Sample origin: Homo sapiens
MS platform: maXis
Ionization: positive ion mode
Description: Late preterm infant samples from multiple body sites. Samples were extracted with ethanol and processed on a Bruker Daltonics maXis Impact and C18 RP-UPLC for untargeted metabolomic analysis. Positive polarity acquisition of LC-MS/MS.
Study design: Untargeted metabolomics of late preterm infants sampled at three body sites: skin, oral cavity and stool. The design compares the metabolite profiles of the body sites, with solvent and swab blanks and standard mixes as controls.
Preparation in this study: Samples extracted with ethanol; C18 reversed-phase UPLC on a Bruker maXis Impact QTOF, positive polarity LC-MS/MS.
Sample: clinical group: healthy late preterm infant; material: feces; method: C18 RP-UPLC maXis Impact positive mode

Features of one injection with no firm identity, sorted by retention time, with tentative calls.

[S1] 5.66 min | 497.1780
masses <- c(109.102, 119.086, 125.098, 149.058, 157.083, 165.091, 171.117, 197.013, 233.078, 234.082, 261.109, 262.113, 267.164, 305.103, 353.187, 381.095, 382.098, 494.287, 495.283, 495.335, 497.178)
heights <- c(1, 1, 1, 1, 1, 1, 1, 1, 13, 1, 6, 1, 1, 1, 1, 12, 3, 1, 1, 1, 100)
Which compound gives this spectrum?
Assigned ions: 381.095 C19H18NaO7+, 261.109 C13H18NaO4+, 233.078 C11H14NaO4+. Likely formula C25H30O9 ([M+Na]+, ion C25H30NaO9+). Class: Benzene and substituted derivatives. Estimated probability 0.89.

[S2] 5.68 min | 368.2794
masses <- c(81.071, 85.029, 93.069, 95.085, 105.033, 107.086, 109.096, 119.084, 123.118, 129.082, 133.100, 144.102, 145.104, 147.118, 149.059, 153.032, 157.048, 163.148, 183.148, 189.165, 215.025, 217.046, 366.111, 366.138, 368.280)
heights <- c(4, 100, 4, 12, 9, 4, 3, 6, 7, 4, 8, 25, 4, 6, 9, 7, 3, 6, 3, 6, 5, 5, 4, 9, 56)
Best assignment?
Ion formula C21H38NO4+; adduct and structure open. Class: Fatty Acyls. A better scan would help confirm this. Estimated probability 0.98.

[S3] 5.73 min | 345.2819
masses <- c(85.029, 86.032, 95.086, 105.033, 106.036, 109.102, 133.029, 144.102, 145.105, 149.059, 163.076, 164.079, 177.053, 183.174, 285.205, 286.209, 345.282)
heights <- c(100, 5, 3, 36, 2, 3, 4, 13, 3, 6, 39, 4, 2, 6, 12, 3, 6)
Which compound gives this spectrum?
Ion formula probably C19H38NO4+. The selected precursor is its M+1 isotope peak. Estimated probability 0.66.

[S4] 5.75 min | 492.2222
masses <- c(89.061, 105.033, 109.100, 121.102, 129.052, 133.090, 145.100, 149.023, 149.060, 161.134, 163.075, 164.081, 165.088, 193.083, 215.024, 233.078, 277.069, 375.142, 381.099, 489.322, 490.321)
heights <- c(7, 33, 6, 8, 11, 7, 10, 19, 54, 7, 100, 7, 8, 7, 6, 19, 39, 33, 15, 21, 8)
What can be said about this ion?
Likely formula C25H30O9 ([M+NH4]+, ion C25H34NO9+). This ion alone may not settle the call. Estimated probability 0.77.

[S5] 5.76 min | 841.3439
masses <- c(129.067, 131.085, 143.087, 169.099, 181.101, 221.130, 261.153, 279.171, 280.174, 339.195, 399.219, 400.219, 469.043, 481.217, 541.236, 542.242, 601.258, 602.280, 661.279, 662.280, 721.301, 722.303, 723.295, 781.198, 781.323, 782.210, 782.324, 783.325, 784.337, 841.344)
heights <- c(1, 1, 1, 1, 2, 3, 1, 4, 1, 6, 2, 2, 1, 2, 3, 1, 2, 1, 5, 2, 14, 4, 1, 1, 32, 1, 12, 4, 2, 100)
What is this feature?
Losses from the precursor: C2H4O2 to 781.323, C6H12O6 to 661.279.

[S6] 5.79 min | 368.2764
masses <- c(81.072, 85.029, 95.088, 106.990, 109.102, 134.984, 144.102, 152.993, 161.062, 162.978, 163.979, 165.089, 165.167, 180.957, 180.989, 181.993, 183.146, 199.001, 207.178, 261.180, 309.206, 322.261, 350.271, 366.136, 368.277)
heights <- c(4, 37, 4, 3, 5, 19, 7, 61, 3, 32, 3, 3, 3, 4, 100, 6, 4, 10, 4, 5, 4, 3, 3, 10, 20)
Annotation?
Fragment formulas: 144.102 C7H14NO2+, 85.029 C4H5O2+. Ion formula probably C21H38NO4+. Some main peaks are unassigned, so the spectrum may be mixed.

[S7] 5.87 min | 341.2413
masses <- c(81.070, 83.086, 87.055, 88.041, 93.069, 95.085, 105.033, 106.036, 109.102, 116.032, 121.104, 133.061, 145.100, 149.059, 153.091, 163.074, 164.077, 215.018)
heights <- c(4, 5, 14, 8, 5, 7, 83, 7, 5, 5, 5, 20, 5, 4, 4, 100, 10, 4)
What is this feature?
Tentative formulas, best first: C18H33N2O4+, score 0.23. Fragments with one fitting formula: 116.032 C4H6NO3+, 109.102 C8H13+, 88.041 C3H6NO2+, 87.055 C3H7N2O+.

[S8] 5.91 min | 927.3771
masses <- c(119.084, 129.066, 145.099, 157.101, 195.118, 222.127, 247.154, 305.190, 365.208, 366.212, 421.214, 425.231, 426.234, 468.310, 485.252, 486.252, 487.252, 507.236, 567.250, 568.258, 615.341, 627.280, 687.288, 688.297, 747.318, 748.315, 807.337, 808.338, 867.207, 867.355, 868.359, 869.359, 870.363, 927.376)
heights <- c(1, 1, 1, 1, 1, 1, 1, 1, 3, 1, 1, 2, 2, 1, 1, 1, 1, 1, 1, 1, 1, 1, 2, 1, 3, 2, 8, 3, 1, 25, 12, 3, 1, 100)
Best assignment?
Losses from the precursor: C2H4O2 to 867.355, C6H12O6 to 747.318.

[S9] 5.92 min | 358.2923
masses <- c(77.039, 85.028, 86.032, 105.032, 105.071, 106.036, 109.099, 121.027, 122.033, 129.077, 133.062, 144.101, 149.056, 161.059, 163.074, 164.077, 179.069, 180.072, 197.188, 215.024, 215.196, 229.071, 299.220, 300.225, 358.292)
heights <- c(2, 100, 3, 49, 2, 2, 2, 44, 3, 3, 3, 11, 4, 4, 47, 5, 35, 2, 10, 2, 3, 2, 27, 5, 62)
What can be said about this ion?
Ion formula C20H40NO4+; adduct and structure open. Class: Fatty Acyls. A better scan would help confirm this. Estimated probability 0.97.

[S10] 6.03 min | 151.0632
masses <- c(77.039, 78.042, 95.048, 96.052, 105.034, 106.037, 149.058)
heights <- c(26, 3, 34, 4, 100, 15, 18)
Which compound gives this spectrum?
Ion formula probably C6H7N4O+. A better scan would help confirm this. Some main peaks are unassigned, so the spectrum may be mixed.

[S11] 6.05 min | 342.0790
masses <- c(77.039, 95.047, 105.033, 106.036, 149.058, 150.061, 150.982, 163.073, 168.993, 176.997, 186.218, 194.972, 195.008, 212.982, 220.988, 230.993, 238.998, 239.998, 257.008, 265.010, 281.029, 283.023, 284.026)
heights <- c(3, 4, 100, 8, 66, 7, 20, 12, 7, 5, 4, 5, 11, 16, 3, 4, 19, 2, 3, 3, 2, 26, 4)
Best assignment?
Probably not a sample metabolite as such: calcium adduct ion, CaC17H19N2OCl+. Estimated probability 0.55.

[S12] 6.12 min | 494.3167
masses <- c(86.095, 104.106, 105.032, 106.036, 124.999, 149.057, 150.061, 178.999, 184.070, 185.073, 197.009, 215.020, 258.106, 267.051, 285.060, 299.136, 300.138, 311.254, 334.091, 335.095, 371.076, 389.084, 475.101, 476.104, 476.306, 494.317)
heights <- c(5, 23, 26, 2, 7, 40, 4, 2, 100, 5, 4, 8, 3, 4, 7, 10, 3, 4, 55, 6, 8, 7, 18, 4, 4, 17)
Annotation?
Fragments with one fitting formula: 104.106 C5H14NO+, 86.095 C5H12N+.

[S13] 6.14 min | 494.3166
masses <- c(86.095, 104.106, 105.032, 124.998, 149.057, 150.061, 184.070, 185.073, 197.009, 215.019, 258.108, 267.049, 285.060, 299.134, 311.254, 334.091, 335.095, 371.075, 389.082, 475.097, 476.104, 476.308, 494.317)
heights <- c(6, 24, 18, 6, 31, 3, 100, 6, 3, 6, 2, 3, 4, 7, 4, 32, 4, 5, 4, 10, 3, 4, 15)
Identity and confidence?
Fragments with one fitting formula: 104.106 C5H14NO+, 86.095 C5H12N+.

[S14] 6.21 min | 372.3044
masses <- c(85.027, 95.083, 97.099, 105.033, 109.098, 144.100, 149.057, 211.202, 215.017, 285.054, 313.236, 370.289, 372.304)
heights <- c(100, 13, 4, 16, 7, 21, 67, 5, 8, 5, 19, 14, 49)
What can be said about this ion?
Ion formula probably C21H40NO4+. The selected precursor is its M+2 isotope peak. Estimated probability 0.59.

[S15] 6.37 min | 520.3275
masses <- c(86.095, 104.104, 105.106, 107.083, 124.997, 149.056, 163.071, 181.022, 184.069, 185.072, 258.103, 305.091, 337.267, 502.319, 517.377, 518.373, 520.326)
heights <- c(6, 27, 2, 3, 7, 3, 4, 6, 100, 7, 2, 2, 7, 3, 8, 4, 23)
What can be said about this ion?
Ion formula probably C24H50NNaO7P+. The selected precursor is its M+2 isotope peak. Estimated probability 0.69.

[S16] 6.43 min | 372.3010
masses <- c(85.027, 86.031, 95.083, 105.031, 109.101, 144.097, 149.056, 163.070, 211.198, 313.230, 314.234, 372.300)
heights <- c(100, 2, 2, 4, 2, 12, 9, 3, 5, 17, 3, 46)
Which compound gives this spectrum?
Tentative formulas, best first: C23H38N3O+, score 0.23. Losses from the precursor: C3H9N to 313.230.
